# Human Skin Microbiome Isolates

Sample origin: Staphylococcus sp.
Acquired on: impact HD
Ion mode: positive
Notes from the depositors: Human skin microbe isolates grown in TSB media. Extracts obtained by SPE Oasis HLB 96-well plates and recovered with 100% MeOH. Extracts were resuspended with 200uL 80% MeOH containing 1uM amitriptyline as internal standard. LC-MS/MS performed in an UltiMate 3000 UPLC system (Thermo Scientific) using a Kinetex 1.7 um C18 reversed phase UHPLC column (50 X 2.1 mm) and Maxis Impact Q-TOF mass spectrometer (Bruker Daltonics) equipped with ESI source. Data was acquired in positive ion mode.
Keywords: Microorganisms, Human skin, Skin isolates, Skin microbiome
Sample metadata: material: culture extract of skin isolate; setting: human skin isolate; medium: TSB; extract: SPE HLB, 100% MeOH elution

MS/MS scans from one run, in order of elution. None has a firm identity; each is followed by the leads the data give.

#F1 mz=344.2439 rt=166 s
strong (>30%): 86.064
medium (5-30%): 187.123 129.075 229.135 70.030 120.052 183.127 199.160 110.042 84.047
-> Unassigned.

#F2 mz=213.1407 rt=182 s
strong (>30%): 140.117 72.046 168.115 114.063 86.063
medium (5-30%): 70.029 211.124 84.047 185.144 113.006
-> No confident match or formula.

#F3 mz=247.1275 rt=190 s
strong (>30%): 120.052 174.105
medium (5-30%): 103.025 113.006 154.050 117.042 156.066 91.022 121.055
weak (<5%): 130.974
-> Small ions: 156.066 C7H10NO3+.

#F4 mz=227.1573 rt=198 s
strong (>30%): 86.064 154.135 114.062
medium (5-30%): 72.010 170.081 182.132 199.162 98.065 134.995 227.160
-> Neutral losses: CO to 199.162.

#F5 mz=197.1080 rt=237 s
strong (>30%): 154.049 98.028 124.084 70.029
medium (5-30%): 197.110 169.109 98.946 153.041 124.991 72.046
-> Not annotated.

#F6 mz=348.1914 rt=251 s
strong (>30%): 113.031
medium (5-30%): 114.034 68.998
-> Ion formula probably C18H26N3O4+. Another ion of the same compound would help confirm this. Much of the strong signal is not assigned to this ion.

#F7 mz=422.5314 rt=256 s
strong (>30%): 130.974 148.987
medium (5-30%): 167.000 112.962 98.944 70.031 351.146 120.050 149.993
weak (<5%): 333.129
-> Likely inorganic or metal-containing ion. Confidence 0.80.

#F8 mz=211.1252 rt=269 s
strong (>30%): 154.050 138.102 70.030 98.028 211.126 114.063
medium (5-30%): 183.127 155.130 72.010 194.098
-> Neutral losses: NH3 to 194.098.
